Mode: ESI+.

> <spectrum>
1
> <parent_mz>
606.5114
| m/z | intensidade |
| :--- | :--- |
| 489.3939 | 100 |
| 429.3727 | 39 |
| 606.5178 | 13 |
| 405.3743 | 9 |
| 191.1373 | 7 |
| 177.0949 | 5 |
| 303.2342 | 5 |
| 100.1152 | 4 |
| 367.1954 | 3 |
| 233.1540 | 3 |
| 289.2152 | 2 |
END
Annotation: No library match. Formula candidates: C37H68NO5+ 0.15. Retention time: 342 s.

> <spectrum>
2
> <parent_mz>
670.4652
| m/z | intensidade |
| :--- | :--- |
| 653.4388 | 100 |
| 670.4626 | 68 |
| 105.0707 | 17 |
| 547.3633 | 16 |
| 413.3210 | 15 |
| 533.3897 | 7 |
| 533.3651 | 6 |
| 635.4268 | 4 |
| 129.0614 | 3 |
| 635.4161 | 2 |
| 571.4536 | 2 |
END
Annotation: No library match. No formula scored well. Neutral losses: NH3 to 653.4388. Small ions: 105.0707 C8H9+. Retention time: 342 s.

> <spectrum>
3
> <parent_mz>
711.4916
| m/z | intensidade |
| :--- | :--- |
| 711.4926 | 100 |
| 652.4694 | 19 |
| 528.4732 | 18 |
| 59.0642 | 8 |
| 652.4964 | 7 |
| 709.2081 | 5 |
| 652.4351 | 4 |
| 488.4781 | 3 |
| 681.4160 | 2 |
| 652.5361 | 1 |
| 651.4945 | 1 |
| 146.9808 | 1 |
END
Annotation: Best ion formula, uncertain: C42H67N2O7+. This ion alone may not settle the call. Retention time: 342 s.

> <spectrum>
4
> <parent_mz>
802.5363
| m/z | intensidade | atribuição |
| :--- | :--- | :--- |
| 802.5357 | 100 | C44H78NNaO8P+ (precursor) |
| 743.4595 | 15 | C41H69NaO8P+ |
| 619.4681 | 13 |  |
| 184.0726 | 2 |  |
| 597.4828 | 1 |  |
| 703.5733 | 1 |  |
| 756.5581 | 1 |  |
| 146.9808 | 1 |  |
END
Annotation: Likely the lipid PC 36:5 (C44H78NO8P, [M+Na]+). Retention time: 343 s.

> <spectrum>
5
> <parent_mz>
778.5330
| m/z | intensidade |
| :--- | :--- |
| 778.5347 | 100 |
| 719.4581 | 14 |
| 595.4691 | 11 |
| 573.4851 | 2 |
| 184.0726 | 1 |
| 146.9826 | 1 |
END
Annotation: Best ion formula, uncertain: C42H78NNaO8P+. Retention time: 345 s.

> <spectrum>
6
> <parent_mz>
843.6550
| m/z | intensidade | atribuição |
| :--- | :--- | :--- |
| 756.5511 | 100 | C42H79NO8P+ |
| 184.0719 | 14 |  |
| 843.6517 | 12 | C47H92N2O8P+ (precursor) |
| 703.5865 | 5 |  |
| 703.5500 | 4 |  |
| 785.5686 | 2 |  |
END
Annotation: Likely formula C47H88NO8P ([M+NH4]+, ion C47H92N2O8P+). Retention time: 346 s.

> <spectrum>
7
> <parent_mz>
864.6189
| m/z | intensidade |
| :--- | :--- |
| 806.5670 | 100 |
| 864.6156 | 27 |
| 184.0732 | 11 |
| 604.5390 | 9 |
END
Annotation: Tentatively the lipid Hex2Cer 34:1;O2 (C46H87NO13, [M+H]+). The selected precursor is its M+2 isotope peak. Retention time: 353 s.

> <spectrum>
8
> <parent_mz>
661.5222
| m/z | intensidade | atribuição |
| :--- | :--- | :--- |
| 520.5087 | 100 | C34H66NO2+ |
| 661.5259 | 84 | C36H74N2O6P+ (precursor) |
| 502.4974 | 41 | C34H64NO+ |
| 643.5131 | 18 |  |
| 264.2680 | 11 | C18H34N+ |
| 600.4779 | 4 |  |
| 280.2655 | 3 |  |
END
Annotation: Likely the lipid PE-Cer 34:1;O2 (C36H73N2O6P, [M+H]+). Retention time: 354 s.

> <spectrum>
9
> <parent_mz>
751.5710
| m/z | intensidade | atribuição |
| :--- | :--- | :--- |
| 751.5720 | 100 | C41H81N2NaO6P+ (precursor) |
| 692.4991 | 25 | C38H72NNaO6P+ |
| 568.5071 | 15 |  |
END
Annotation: [M+Na]+ of SM 36:2;O2, C41H81N2O6P. Retention time: 360 s.

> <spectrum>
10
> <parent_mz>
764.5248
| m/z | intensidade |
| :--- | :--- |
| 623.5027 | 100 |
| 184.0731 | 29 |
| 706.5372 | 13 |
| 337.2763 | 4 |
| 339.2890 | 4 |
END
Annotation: Ion formula C43H75NO8P+; adduct and structure open. Retention time: 360 s.

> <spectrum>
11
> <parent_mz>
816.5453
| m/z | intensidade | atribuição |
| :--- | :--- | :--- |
| 184.0731 | 100 |  |
| 758.5590 | 89 |  |
| 733.5539 | 67 |  |
| 627.5405 | 65 |  |
| 633.4859 | 45 |  |
| 808.5713 | 45 |  |
| 804.5537 | 31 |  |
| 807.5793 | 28 |  |
| 809.5743 | 23 |  |
| 757.4841 | 23 |  |
| 781.5549 | 16 |  |
| 675.5323 | 16 | C43H72NaO4+ |
| 806.5601 | 16 |  |
| 803.5245 | 13 |  |
| 732.5483 | 12 |  |
| 185.0779 | 12 |  |
| 729.5858 | 11 |  |
| 809.6079 | 11 |  |
| 631.5551 | 9 |  |
| 807.5264 | 9 |  |
| 757.5709 | 9 |  |
| 629.5312 | 9 |  |
| 757.4522 | 8 |  |
| 645.4753 | 8 |  |
| 806.5856 | 8 |  |
| 807.5561 | 8 |  |
| 799.5610 | 7 |  |
| 778.5623 | 7 |  |
| 631.5325 | 7 |  |
| 186.0780 | 7 |  |
| 783.5751 | 6 |  |
| 805.5482 | 5 |  |
| 786.5695 | 5 |  |
| 769.4907 | 5 |  |
| 611.4960 | 5 |  |
| 675.5059 | 5 |  |
END
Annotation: Best ion formula, uncertain: C45H80NNaO8P+. Likely class: Glycerophospholipids. Retention time: 361 s.

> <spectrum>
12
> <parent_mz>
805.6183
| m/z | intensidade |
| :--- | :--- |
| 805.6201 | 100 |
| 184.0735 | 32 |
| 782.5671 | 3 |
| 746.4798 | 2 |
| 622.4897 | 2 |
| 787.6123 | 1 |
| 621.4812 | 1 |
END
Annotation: Best ion formula, uncertain: C45H87N2NaO6P+. This ion alone may not settle the call. Retention time: 363 s.

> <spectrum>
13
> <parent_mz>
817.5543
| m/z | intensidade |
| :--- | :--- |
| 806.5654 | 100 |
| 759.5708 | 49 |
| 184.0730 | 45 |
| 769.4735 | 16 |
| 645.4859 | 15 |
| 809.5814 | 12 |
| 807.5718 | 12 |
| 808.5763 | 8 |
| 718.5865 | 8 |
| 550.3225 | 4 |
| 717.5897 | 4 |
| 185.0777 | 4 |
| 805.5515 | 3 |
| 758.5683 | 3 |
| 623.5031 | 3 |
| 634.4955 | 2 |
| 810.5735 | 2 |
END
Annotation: Best ion formula, uncertain: C45H80NNaO8P+. The selected precursor is its M+1 isotope peak. Retention time: 366 s.

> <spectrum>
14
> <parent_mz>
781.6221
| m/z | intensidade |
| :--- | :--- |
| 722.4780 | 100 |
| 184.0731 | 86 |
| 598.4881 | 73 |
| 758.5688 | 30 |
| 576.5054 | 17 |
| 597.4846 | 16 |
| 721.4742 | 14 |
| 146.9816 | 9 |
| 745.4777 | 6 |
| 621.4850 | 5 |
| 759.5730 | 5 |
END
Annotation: Ion formula C45H86N2O6P+; adduct and structure open. Retention time: 373 s.

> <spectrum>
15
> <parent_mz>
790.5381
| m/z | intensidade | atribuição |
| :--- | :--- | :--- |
| 184.0732 | 100 | C5H15NO4P+ |
| 605.5506 | 87 | C39H73O4+ |
| 649.5181 | 55 |  |
| 550.3267 | 7 | C30H49NO6P+ |
| 788.0565 | 3 |  |
| 124.9996 | 3 |  |
END
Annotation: Best ion formula, uncertain: C45H77NO8P+. Likely class: Glycerophospholipids. Retention time: 380 s.

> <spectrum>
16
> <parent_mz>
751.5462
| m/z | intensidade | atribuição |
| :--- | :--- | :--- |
| 579.5325 | 100 | C37H71O4+ |
| 751.5471 | 31 | C40H80O10P+ (precursor) |
| 610.5258 | 10 |  |
END
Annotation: Best ion formula, uncertain: C40H80O10P+. Retention time: 382 s.

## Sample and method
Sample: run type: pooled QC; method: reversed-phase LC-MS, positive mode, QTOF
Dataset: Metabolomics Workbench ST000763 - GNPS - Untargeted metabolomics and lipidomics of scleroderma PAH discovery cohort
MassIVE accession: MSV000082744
